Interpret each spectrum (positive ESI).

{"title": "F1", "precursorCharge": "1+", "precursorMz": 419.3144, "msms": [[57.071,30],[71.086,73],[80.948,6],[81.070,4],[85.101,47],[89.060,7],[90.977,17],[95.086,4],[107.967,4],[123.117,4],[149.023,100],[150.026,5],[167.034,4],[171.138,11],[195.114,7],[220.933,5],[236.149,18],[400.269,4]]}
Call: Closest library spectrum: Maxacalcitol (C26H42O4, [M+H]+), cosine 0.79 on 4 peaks; too weak to name it. Formula candidates: C26H43O4+ 0.86. Under C26H43O4+: peaks explained: 149.023 C8H5O3+, 85.101 C6H13+, 71.086 C5H11+, 57.071 C4H9+. Retention 7.4 min.

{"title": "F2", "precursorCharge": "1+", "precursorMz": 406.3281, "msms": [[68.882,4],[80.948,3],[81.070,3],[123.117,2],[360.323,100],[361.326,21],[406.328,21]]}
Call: Ion formula probably C23H45NNaO3+. This scan alone may not settle the call. (p = 0.70). Retention 7.4 min.
Possible structures for C23H45NO3 [M+Na]+ (probability): Serinolamide A, CCCCCCCCCCCCCC=CCCC(=O)N(C)C(CO)COC, p=0.16 | something else, p=0.84

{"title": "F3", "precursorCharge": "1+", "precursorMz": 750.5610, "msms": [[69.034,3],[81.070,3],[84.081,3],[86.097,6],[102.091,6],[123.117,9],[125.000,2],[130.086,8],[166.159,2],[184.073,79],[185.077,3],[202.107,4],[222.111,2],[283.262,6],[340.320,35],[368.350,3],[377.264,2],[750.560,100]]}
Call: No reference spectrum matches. No confident formula. Low-mass fragments fit 130.086 C6H12NO2+, 102.091 C5H12NO+, 86.097 C5H12N+. Retention 7.5 min.

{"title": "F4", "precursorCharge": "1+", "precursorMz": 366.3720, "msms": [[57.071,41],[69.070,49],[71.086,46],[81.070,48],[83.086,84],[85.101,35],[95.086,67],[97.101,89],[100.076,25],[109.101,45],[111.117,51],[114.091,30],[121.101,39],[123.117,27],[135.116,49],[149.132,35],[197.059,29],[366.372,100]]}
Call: Assigned ions: 111.117 C8H15+, 97.101 C7H13+, 95.086 C7H11+, 83.086 C6H11+. Ion C24H48NO+, likely [M+H]+ of C24H47NO; structure open. (p = 0.93). Retention 7.5 min.

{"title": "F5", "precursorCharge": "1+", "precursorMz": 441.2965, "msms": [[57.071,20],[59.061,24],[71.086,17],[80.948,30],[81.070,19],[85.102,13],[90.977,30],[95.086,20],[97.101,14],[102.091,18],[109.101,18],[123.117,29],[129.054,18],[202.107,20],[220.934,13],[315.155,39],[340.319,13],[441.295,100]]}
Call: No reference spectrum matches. No confident formula. Low-mass fragments fit 129.054 C6H9O3+, 109.101 C8H13+, 102.091 C5H12NO+, 97.101 C7H13+, 95.086 C7H11+, 81.070 C6H9+, 71.086 C5H11+, 59.061 C2H7N2+. Retention 7.5 min.

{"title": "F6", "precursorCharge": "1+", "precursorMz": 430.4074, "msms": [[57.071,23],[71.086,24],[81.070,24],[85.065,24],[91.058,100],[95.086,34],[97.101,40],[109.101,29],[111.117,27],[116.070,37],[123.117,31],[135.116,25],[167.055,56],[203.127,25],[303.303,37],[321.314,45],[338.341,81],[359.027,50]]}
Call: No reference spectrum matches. No confident formula. Low-mass fragments fit 135.116 C10H15+, 116.070 C5H10NO2+, 111.117 C8H15+, 109.101 C8H13+, 97.101 C7H13+, 95.086 C7H11+, 85.065 C5H9O+, 81.070 C6H9+. Retention 7.5 min.

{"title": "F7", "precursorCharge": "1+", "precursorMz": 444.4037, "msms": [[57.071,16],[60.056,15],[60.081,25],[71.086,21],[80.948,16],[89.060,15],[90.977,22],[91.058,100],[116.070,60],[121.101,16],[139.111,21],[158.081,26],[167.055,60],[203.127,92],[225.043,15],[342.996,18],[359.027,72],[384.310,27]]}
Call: Ion formula probably C26H54NO4+. This scan alone may not settle the call. (p = 0.71). Retention 7.5 min.

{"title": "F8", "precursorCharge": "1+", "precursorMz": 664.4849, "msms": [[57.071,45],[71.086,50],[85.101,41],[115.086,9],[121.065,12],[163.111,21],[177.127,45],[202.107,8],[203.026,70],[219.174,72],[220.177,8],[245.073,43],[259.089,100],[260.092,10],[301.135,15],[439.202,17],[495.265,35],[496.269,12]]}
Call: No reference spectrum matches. No confident formula. Low-mass fragments fit 121.065 C8H9O+, 115.086 C5H11N2O+, 85.101 C6H13+, 71.086 C5H11+, 57.071 C4H9+. Retention 7.5 min.

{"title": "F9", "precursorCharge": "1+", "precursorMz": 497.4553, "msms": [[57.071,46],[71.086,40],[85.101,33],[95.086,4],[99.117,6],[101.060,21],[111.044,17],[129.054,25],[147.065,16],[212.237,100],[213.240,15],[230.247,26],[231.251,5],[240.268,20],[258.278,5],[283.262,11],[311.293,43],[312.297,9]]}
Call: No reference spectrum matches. No confident formula. Low-mass fragments fit 129.054 C6H9O3+, 111.044 C6H7O2+, 101.060 C5H9O2+, 99.117 C7H15+, 85.101 C6H13+, 71.086 C5H11+, 57.071 C4H9+. Retention 7.5 min.

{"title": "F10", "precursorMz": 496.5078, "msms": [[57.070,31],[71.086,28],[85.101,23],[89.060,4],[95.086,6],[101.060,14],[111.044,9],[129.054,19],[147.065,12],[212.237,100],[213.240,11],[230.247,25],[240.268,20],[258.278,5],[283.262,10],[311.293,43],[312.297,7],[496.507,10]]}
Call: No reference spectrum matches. Formula candidates: C32H66NO2+ 0.71. The first would be C32H65NO2 as [M+H]+. Under C32H66NO2+: assigned ions: 311.293 C20H39O2+, 212.237 C14H30N+, 57.070 C4H9+. Retention 7.5 min.

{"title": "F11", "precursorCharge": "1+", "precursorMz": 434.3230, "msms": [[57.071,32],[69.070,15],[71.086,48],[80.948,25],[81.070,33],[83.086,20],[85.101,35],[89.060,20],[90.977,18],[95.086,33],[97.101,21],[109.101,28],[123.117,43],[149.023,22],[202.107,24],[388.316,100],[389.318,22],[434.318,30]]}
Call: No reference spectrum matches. No confident formula. Low-mass fragments fit 109.101 C8H13+, 97.101 C7H13+, 95.086 C7H11+, 89.060 C4H9O2+, 85.101 C6H13+, 83.086 C6H11+, 81.070 C6H9+, 71.086 C5H11+. Often a marker: 89.060 (polyethylene glycol unit); isomers are possible. Retention 7.5 min.

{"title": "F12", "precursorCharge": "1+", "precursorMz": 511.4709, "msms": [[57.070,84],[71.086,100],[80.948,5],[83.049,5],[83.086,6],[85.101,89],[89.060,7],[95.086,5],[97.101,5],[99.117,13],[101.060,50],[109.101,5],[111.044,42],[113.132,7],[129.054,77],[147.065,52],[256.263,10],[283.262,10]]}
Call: Ion formula C32H63O4+; adduct and structure open. Likely class: Fatty Acyls. This scan alone may not settle the call. (p = 0.91). Retention 7.6 min.

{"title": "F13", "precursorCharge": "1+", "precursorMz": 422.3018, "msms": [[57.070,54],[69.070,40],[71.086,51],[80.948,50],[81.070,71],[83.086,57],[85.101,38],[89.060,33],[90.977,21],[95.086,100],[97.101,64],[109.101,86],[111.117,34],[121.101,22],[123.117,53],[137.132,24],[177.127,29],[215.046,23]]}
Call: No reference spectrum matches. Formula candidates: C21H45NO5P+ 0.11. Low-mass fragments fit 109.101 C8H13+, 97.101 C7H13+, 95.086 C7H11+, 83.086 C6H11+, 81.070 C6H9+, 71.086 C5H11+, 69.070 C5H9+, 57.070 C4H9+. Retention 7.6 min.

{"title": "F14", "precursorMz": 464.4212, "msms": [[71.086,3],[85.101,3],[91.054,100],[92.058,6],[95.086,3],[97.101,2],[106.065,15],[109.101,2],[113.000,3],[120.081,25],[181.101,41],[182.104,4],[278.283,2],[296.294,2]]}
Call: Ion C26H59NO3P+, likely [M+NH4]+ of C26H55O3P; structure open. This ion alone may not settle the call. (p = 0.80). Retention 7.8 min.

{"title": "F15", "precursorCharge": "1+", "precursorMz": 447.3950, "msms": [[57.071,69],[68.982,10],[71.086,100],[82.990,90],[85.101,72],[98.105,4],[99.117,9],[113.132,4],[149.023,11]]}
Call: Peaks explained: 82.990 H4O3P+, 71.086 C5H11+. Ion C26H56O3P+, likely [M+H]+ of C26H55O3P; structure open. (p = 0.88). Retention 7.8 min.
Possible structures for C26H55O3P [M+H]+ (probability): ditridecyl hydrogen phosphite, CCCCCCCCCCCCCOP(O)OCCCCCCCCCCCCC, p=0.30 | bis(11-methyldodecyl) hydrogen phosphite, CC(C)CCCCCCCCCCOP(O)OCCCCCCCCCCC(C)C, p=0.07 | octyl bis(3,5,5-trimethylhexyl) phosphite, CCCCCCCCOP(OCCC(C)CC(C)(C)C)OCCC(C)CC(C)(C)C, p=0.04 | decyl dioctyl phosphite, CCCCCCCCCCOP(OCCCCCCCC)OCCCCCCCC, p=0.04 | CC(C)CCCCCCCOP(OCCCCCC(C)C)OCCCCCC(C)C (in silico), p=0.03 | something else, p=0.52

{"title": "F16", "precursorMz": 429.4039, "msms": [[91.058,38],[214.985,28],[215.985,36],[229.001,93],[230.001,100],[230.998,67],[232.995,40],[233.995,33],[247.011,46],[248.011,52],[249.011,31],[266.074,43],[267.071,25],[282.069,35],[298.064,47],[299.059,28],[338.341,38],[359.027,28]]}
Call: Ion formula probably C25H53N2O3+. This scan alone may not settle the call. Some main peaks are unassigned, so the spectrum may be mixed. Retention 7.8 min.

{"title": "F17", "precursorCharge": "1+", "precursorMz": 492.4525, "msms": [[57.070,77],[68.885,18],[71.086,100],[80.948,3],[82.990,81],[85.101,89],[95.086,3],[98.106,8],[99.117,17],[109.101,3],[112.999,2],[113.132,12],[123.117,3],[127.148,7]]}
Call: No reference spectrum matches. No confident formula. Low-mass fragments fit 127.148 C9H19+, 113.132 C8H17+, 99.117 C7H15+, 85.101 C6H13+, 71.086 C5H11+, 57.070 C4H9+. Retention 7.8 min.

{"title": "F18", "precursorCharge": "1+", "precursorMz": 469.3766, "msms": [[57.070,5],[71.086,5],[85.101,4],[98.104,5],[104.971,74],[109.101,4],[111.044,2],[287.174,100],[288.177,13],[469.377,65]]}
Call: Main product ions: 287.174 C13H29NaO3P+, 104.971 H3NaO3P+. Ion C26H55NaO3P+, likely [M+Na]+ of C26H55O3P; structure open. (p = 0.86). Retention 7.8 min.
Possible structures for C26H55O3P [M+Na]+ (probability): ditridecyl hydrogen phosphite, CCCCCCCCCCCCCOP(O)OCCCCCCCCCCCCC, p=0.33 | bis(11-methyldodecyl) hydrogen phosphite, CC(C)CCCCCCCCCCOP(O)OCCCCCCCCCCC(C)C, p=0.11 | something else, p=0.56

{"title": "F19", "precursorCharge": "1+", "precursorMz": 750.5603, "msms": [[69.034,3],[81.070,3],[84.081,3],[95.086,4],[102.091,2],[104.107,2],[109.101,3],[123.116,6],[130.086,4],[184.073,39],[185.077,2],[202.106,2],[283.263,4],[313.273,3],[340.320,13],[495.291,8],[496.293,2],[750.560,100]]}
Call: Ion formula probably C40H81NO9P+. The call may need more than this one scan. (p = 0.53). Retention 7.8 min.

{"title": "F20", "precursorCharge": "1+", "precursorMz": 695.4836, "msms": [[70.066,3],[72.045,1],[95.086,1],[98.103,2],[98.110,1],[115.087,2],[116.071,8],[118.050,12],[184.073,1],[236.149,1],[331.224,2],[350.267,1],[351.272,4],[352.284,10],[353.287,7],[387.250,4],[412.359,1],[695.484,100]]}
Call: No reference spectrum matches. No confident formula. Low-mass fragments fit 118.050 C4H8NO3+, 116.071 C5H10NO2+, 115.087 C5H11N2O+, 95.086 C7H11+, 72.045 C3H6NO+, 70.066 C4H8N+. Often a marker: 70.066 (proline immonium); isomers are possible. Retention 7.8 min.

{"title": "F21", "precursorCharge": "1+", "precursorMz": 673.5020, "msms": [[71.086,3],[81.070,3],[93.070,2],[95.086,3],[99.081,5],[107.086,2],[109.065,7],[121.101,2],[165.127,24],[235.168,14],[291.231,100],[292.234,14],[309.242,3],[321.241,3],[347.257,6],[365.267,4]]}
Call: Tentatively CCCCCc1cc(C)c(CCCCCCCCC(=O)OCC(CO)OC(=O)CCCCCCCCc2oc(CCCCC)cc2C)o1 or a related isomer (C41H68O7, [M+H]+). Likely class: Fatty Acyls. (p = 0.52). Retention 7.8 min.
Possible structures for C41H68O7 [M+H]+ (probability): CCCCCc1cc(C)c(CCCCCCCCC(=O)OCC(CO)OC(=O)CCCCCCCCc2oc(CCCCC)cc2C)o1, p=0.41 | CCCCCc1cc(C)c(CCCCCCCCC(=O)OCC(CO)OC(=O)CCCCCCCCCCc2oc(CCC)cc2C)o1, p=0.04 | something else, p=0.55

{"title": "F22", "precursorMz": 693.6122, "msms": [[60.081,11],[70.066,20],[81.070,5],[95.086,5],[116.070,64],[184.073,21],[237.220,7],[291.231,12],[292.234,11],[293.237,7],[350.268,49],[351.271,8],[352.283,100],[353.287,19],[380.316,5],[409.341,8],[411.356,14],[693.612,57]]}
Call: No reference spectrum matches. Formula candidates: C42H81N2O5+ 0.72. Under C42H81N2O5+: fragment formulas: 352.283 C21H38NO3+, 116.070 C5H10NO2+. Retention 7.9 min.

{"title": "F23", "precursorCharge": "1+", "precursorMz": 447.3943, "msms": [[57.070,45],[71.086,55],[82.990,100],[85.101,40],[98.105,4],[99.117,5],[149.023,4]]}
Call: Fragment formulas: 85.101 C6H13+, 82.990 H4O3P+, 71.086 C5H11+, 57.070 C4H9+. Ion C26H56O3P+, likely [M+H]+ of C26H55O3P; structure open. (p = 0.88). Retention 7.9 min.
Possible structures for C26H55O3P [M+H]+ (probability): ditridecyl hydrogen phosphite, CCCCCCCCCCCCCOP(O)OCCCCCCCCCCCCC, p=0.30 | bis(11-methyldodecyl) hydrogen phosphite, CC(C)CCCCCCCCCCOP(O)OCCCCCCCCCCC(C)C, p=0.07 | octyl bis(3,5,5-trimethylhexyl) phosphite, CCCCCCCCOP(OCCC(C)CC(C)(C)C)OCCC(C)CC(C)(C)C, p=0.04 | decyl dioctyl phosphite, CCCCCCCCCCOP(OCCCCCCCC)OCCCCCCCC, p=0.04 | CC(C)CCCCCCCOP(OCCCCCC(C)C)OCCCCCC(C)C (in silico), p=0.03 | something else, p=0.52

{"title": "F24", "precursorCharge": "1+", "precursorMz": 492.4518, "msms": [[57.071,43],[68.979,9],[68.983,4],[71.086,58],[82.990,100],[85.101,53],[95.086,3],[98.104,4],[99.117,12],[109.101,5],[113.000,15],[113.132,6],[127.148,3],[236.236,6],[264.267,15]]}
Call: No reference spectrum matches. No confident formula. Low-mass fragments fit 113.132 C8H17+, 99.117 C7H15+, 85.101 C6H13+, 71.086 C5H11+, 57.071 C4H9+. Retention 8.0 min.

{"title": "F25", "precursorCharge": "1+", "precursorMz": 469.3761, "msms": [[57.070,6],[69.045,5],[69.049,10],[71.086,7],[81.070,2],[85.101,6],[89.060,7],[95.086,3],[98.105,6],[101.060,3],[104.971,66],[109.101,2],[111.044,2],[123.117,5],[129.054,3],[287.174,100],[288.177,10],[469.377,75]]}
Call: Fragment formulas: 287.174 C13H29NaO3P+, 104.971 H3NaO3P+, 85.101 C6H13+, 71.086 C5H11+, 57.070 C4H9+. Ion C26H55NaO3P+, likely [M+Na]+ of C26H55O3P; structure open. (p = 0.86). Retention 8.0 min.
Possible structures for C26H55O3P [M+Na]+ (probability): ditridecyl hydrogen phosphite, CCCCCCCCCCCCCOP(O)OCCCCCCCCCCCCC, p=0.33 | bis(11-methyldodecyl) hydrogen phosphite, CC(C)CCCCCCCCCCOP(O)OCCCCCCCCCCC(C)C, p=0.11 | something else, p=0.56

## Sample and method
Species: Mus musculus
Acquired on: Q Exactive Plus
Treatment: acetamiprid
Material: cells
Strain: Neuro-2a
Study: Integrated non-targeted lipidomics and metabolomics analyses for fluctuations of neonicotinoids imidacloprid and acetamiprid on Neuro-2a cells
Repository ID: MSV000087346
